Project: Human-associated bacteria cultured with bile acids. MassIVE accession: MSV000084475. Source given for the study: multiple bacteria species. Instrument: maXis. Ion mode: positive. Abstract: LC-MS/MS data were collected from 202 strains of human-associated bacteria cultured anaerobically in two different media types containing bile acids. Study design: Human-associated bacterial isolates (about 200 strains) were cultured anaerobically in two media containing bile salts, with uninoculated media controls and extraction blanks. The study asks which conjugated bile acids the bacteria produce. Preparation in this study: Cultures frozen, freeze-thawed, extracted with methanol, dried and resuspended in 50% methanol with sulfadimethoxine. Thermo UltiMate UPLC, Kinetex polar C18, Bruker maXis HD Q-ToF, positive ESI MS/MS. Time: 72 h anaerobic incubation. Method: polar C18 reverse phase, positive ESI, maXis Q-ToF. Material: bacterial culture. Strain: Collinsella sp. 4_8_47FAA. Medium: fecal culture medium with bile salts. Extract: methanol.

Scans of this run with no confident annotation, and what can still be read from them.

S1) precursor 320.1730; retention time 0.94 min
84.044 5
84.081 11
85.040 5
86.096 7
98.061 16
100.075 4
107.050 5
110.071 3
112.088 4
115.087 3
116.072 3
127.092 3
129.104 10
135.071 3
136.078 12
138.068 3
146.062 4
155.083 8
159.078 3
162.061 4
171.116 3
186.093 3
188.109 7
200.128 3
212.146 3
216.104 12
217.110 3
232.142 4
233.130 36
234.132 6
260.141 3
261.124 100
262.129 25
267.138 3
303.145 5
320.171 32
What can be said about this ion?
Fragment formulas: 261.124 C14H17N2O3+, 233.130 C13H17N2O2+, 216.104 C13H14NO2+, 98.061 C5H8NO+. [M+H]+ of C15H21N5O3; a weak lead is N=C(N)NCCCC1NC(=O)C(Cc2ccc(O)cc2)NC1=O or something close to it.
Possible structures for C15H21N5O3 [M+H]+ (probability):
  N=C(N)NCCCC1NC(=O)C(Cc2ccc(O)cc2)NC1=O: 0.64
  something else: 0.36

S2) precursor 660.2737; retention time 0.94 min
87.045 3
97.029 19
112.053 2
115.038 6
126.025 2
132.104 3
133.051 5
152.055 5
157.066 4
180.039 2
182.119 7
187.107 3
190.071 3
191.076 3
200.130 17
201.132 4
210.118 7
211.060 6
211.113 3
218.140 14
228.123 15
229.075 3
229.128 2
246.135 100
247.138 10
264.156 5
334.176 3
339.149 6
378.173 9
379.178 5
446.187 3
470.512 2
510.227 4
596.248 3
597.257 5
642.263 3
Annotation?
Small ions: 97.029 C5H5O2+. Candidate ion formulas, none certain: C36H42N3O7S+ 0.12.

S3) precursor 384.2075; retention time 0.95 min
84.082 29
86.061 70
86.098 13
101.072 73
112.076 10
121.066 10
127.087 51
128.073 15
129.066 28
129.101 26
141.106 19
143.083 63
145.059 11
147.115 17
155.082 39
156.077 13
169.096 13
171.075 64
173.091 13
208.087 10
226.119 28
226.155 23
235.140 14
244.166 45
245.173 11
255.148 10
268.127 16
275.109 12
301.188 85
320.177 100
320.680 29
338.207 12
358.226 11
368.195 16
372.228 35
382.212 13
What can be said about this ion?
Small ions: 156.077 C6H10N3O2+, 129.066 C5H9N2O2+, 101.072 C4H9N2O+, 86.061 C4H8NO+, 84.082 C5H10N+.

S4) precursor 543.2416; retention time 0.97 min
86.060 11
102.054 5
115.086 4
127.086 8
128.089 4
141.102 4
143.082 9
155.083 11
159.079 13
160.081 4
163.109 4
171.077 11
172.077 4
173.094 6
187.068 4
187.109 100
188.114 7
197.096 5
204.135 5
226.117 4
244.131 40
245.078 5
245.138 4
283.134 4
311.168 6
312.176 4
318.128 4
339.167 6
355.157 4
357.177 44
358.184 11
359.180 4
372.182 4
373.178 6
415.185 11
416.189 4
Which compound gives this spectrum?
Main product ions: 244.131 C10H18N3O4+, 187.109 C8H15N2O3+. Ion C22H35N6O10+, likely [M+H]+ of C22H34N6O10; structure open.

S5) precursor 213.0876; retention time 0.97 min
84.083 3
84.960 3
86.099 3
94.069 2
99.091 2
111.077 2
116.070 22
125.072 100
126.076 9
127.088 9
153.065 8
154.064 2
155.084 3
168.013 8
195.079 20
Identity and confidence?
Precursor loses H2O to 195.079. Ion C9H13N2O4+, likely [M+H]+ of C9H12N2O4; structure open. Class: Carboxylic acids and derivatives. A better scan would help confirm this.
Possible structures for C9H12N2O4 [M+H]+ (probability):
  O=C(O)CC1NC(=O)C2CCCN2C1=O: 0.47
  something else: 0.53

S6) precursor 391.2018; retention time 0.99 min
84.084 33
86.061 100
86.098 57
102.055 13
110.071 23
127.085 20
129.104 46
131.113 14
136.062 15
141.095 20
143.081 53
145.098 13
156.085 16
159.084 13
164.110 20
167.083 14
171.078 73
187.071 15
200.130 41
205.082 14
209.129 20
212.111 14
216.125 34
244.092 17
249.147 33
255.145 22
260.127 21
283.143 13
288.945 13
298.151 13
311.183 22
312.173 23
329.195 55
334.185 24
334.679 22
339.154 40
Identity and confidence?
Small ions: 145.098 C6H13N2O2+, 129.104 C6H13N2O+, 102.055 C4H8NO2+, 86.098 C5H12N+, 86.061 C4H8NO+.

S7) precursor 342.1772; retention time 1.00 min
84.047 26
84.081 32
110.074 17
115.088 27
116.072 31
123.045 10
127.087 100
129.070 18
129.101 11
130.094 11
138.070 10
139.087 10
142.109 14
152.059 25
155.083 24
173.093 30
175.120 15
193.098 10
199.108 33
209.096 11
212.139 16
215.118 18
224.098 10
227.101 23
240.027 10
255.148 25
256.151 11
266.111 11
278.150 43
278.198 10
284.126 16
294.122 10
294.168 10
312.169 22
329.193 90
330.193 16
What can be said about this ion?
Precursor loses CH2O to 312.169. Small ions: 173.093 C7H13N2O3+, 123.045 C7H7O2+, 116.072 C5H10NO2+, 84.081 C5H10N+.

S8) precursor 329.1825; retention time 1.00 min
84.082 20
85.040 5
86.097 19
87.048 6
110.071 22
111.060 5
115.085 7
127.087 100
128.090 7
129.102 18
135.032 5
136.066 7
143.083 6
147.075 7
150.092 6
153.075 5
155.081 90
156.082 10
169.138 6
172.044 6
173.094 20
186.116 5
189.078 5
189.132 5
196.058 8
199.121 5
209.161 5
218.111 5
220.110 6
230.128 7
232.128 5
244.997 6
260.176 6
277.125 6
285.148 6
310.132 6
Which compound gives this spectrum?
Tentative composition C14H25N4O5+. A better scan would help confirm this.

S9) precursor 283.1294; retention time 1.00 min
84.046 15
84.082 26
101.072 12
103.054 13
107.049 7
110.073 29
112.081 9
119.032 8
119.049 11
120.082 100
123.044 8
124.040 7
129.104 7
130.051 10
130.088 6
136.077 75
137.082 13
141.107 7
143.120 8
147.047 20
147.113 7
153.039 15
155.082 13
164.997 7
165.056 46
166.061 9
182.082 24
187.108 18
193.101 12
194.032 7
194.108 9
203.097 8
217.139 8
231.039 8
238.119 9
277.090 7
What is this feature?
[M+H]+ of C13H18N2O5; a weak lead is Thr-Tyr, CC(O)C(N)C(=O)NC(Cc1ccc(O)cc1)C(=O)O or something close to it. Class: Carboxylic acids and derivatives.
Possible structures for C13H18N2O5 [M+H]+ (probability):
  Thr-Tyr, CC(O)C(N)C(=O)NC(Cc1ccc(O)cc1)C(=O)O: 0.40
  something else: 0.60

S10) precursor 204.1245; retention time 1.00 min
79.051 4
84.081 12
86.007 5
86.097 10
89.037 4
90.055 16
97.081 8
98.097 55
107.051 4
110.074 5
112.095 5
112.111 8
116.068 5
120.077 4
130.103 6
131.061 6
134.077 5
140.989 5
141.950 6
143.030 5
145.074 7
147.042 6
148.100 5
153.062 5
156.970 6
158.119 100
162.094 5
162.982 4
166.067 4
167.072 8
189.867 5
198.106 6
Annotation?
Tentative composition C9H18NO4+. Class: Carboxylic acids and derivatives. A better scan would help confirm this.

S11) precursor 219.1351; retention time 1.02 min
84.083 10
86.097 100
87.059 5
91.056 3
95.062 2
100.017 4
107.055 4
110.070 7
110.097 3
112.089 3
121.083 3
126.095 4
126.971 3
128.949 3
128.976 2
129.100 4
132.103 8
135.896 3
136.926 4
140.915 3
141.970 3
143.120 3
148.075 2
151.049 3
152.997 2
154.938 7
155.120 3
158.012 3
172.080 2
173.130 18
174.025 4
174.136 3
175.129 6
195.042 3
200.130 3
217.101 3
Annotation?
Precursor loses CH2O2 to 173.130. Tentative composition C9H19N2O4+. Class: Carboxylic acids and derivatives.

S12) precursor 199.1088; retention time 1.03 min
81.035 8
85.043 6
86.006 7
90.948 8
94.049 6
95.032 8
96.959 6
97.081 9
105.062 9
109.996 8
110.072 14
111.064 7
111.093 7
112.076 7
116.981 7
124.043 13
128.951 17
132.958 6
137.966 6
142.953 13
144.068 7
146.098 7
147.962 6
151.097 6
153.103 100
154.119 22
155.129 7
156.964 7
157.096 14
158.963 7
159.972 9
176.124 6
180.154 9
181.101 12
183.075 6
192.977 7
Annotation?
Precursor loses H2O to 181.101, CH2O2 to 153.103. Composition C9H15N2O3+; not identified further. A better scan would help confirm this.

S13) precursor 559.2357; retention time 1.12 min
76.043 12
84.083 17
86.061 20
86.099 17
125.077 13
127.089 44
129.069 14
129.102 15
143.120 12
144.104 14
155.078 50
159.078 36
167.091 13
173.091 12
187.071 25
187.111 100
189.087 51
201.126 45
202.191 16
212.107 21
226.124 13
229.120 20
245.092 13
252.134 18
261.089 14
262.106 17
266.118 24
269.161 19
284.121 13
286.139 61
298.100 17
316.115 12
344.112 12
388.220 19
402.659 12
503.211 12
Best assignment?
Small ions: 159.078 C6H11N2O3+, 143.120 C7H15N2O+, 86.061 C4H8NO+.

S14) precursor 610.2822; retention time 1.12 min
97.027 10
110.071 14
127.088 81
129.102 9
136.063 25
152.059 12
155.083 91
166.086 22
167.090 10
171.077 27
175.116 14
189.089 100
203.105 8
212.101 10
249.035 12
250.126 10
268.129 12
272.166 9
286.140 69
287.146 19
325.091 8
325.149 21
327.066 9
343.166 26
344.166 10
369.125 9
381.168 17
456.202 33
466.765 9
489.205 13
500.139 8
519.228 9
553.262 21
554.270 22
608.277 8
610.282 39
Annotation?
[M+H]+ of C26H39N7O10; a weak lead is NCC(=O)N1CCCC1C(=O)N1CC(O)CC1C(=O)NCC(=O)N1CCCC1C(=O)N1CC(O)CC1C(=O)NCC(=O)O or something close to it.
Possible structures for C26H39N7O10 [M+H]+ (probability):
  NCC(=O)N1CCCC1C(=O)N1CC(O)CC1C(=O)NCC(=O)N1CCCC1C(=O)N1CC(O)CC1C(=O)NCC(=O)O: 0.40
  something else: 0.60

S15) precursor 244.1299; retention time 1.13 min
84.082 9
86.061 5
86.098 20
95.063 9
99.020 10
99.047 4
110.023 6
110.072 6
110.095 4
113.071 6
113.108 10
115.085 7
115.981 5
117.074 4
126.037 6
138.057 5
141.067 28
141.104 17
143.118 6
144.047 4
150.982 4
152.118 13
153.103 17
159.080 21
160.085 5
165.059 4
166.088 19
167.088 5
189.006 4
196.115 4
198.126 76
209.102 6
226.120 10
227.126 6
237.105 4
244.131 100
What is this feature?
Precursor loses H2O to 226.120, CH2O2 to 198.126. Fragment formulas: 198.126 C9H16N3O2+, 141.067 C6H9N2O2+. Tentative composition C10H18N3O4+. Class: Carboxylic acids and derivatives.

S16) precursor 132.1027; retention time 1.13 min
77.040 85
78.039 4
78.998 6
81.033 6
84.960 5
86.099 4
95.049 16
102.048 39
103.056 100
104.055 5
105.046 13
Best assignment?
Tentative composition C6H14NO2+. Some main peaks are unassigned, so the spectrum may be mixed.
